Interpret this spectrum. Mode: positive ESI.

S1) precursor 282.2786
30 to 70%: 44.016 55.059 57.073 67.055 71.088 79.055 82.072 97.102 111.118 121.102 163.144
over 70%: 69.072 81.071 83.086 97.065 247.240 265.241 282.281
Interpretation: Composition C18H36NO+; not identified further. Eluted at 7.4 min.

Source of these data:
Source given for the study: unidentified soil organisms
MS platform: TripleTOF 5600
Material: soil
Method: positive mode, TripleTOF 5600
Title: Nitrogen deposition soil samples
